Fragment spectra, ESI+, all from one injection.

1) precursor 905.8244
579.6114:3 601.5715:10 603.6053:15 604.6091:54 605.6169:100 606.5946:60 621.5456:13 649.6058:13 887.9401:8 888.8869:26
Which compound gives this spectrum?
Tentative composition C56H109N2O6+. This ion alone may not settle the call. Observed at 71.2 min.

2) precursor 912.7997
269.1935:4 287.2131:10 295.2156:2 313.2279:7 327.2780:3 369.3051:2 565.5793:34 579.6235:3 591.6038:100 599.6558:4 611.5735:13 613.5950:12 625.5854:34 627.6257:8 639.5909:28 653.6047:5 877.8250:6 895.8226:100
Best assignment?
Tentative composition C58H106NO6+. Observed at 70.8 min.

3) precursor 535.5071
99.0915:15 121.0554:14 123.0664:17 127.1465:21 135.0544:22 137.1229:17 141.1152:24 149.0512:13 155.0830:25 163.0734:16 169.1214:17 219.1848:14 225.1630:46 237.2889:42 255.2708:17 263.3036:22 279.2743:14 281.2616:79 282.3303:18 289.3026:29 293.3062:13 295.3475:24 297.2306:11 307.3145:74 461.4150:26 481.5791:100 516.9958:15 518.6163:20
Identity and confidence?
Low-mass fragments fit 123.0664 C5H7N4+, 99.0915 C5H11N2+. No formula scored well. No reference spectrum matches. Observed at 71.0 min.

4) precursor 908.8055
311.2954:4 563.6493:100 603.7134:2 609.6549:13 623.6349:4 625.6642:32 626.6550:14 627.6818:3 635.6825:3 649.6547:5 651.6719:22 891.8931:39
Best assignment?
Tentative composition C59H106NO5+. This ion alone may not settle the call. Confidence 0.68. Observed at 71.3 min.
Peak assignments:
625.6642 C45H85+
623.6349 C41H83O3+
609.6549 C41H85O2+
563.6493 C40H83+
311.2954 C20H39O2+

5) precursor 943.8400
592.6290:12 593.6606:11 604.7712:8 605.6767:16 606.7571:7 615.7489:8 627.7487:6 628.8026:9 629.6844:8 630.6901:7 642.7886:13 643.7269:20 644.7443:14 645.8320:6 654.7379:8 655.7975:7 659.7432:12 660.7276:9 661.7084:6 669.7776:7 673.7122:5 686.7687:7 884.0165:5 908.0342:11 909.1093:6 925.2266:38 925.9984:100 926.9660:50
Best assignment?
Tentative composition C59H111N2O6+. This ion alone may not settle the call. Observed at 71.2 min.

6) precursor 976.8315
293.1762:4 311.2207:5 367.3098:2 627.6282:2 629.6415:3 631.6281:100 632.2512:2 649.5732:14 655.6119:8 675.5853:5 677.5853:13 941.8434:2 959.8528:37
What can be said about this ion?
Tentative composition C63H110NO6+. A better scan would help confirm this. Confidence 0.75. Observed at 70.9 min.
Peak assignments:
677.5853 C46H77O3+
311.2207 C18H31O4+

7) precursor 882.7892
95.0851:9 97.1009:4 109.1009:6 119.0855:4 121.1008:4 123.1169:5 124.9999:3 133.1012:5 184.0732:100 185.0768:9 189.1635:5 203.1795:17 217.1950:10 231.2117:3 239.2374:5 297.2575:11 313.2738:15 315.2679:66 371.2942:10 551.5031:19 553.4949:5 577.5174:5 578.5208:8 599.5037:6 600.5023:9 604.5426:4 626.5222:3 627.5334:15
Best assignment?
Low-mass fragments fit 133.1012 C10H13+, 109.1009 C8H13+, 95.0851 C7H11+. No formula scored well. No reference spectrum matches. Observed at 71.0 min.

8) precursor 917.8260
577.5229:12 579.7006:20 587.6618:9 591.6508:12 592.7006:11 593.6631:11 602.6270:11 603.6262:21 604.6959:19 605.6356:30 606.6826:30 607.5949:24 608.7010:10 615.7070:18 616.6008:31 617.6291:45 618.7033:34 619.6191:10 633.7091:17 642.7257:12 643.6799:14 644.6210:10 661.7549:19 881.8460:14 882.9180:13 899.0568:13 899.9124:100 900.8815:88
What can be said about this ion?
Tentative composition C57H109N2O6+. A better scan would help confirm this. Observed at 71.1 min.

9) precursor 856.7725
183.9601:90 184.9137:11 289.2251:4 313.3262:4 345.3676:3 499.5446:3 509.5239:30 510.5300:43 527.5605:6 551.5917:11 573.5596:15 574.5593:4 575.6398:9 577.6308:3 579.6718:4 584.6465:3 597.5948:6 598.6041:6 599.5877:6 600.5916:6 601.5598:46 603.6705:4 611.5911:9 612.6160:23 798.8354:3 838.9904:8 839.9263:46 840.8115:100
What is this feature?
Tentative composition C55H102NO5+. A better scan would help confirm this. Much of the strong signal is not assigned to this ion. Observed at 70.9 min.

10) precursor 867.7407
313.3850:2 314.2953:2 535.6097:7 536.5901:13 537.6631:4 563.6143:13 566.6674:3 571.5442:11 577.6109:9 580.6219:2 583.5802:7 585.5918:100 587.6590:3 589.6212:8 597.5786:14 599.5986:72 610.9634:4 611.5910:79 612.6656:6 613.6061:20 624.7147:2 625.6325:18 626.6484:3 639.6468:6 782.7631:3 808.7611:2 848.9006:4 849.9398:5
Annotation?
Likely formula C54H100O6 ([M+Na]+, ion C54H100NaO6+). Likely class: Glycerolipids. A better scan would help confirm this. Confidence 0.91. Observed at 70.9 min.
Peak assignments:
599.5986 C38H79O4+
585.5918 C39H78NaO+
563.6143 C39H79O+

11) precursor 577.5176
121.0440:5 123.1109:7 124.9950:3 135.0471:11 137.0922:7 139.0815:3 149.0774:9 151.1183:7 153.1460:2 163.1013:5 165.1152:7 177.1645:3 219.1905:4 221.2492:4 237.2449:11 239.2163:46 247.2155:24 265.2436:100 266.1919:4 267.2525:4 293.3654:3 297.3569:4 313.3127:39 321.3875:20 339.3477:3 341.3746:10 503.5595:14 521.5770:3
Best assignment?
Composition C37H69O4+; not identified further. A better scan would help confirm this. Much of the strong signal is not assigned to this ion. Observed at 71.3 min.

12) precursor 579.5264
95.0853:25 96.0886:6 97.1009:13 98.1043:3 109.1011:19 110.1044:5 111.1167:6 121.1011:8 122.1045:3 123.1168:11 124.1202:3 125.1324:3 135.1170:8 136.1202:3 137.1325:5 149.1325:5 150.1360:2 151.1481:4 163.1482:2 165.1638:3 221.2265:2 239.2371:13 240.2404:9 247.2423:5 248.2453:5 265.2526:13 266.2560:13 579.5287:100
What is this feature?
Low-mass fragments fit 165.1638 C12H21+, 163.1482 C12H19+, 151.1481 C11H19+, 149.1325 C11H17+, 137.1325 C10H17+, 135.1170 C10H15+, 125.1324 C9H17+, 123.1168 C9H15+, 121.1011 C9H13+, 111.1167 C8H15+, 109.1011 C8H13+, 97.1009 C7H13+, 95.0853 C7H11+. No formula scored well. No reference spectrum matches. Observed at 71.2 min.

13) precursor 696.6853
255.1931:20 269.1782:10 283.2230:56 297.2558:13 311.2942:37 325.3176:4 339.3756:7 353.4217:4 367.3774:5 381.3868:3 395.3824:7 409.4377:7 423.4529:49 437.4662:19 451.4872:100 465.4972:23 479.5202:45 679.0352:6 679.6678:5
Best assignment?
Tentative composition C44H90NO4+. Confidence 0.78. Observed at 71.0 min.
Peak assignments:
479.5202 C33H67O+
451.4872 C31H63O+
311.2942 C20H39O2+

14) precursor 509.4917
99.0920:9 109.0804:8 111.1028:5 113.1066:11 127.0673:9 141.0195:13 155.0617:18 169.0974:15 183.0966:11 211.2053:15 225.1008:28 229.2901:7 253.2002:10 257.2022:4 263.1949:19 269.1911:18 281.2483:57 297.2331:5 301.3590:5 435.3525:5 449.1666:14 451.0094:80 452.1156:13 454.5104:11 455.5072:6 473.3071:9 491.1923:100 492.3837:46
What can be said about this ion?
Low-mass fragments fit 169.0974 C8H13N2O2+, 113.1066 C6H13N2+, 99.0920 C5H11N2+. No formula scored well. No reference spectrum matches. Observed at 71.0 min.

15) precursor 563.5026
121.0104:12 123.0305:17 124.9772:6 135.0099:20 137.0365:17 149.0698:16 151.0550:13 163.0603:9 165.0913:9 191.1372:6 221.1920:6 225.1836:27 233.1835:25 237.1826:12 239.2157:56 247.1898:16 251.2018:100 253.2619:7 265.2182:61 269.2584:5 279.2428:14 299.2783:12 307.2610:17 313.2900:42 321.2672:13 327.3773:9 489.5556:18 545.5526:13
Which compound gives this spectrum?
Tentative composition C36H67O4+. Observed at 70.8 min.

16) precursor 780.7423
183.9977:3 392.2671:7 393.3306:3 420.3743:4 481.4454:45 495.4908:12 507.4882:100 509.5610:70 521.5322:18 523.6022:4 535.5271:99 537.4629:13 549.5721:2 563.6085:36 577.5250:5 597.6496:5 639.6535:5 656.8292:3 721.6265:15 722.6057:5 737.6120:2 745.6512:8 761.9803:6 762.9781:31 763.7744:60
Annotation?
Tentative composition C49H98NO5+. Observed at 71.0 min.

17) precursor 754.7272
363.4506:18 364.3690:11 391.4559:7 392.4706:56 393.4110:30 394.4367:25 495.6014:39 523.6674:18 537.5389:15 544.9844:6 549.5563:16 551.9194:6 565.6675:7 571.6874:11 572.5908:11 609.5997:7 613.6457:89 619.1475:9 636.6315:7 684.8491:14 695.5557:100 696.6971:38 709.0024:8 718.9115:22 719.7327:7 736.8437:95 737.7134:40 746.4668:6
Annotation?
Tentative composition C47H96NO5+. A better scan would help confirm this. Observed at 71.0 min.

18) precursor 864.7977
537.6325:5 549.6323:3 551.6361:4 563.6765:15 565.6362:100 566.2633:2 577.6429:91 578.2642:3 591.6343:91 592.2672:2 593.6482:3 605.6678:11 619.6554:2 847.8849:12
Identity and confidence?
Tentative composition C54H106NO6+. A better scan would help confirm this. Observed at 71.3 min.

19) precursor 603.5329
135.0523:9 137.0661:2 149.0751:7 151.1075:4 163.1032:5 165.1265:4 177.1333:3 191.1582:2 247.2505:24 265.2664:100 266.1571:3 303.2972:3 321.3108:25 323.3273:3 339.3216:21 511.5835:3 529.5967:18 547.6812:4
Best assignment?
Composition C39H71O4+; not identified further. A better scan would help confirm this. Much of the strong signal is not assigned to this ion. Observed at 71.1 min.

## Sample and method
Organism or sample type: Homo sapiens
Mass spectrometer: LTQ Orbitrap Velos
Preparation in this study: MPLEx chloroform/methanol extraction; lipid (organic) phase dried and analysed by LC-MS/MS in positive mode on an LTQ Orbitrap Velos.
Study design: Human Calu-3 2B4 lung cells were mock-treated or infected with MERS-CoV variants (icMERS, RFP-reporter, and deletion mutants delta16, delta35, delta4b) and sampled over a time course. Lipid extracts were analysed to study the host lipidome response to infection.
Time: 12 hours
Method: lipidomics, positive mode
Material: Calu-3 2B4 cells
Treatment: MERS-CoV expressing RFP infection
Project: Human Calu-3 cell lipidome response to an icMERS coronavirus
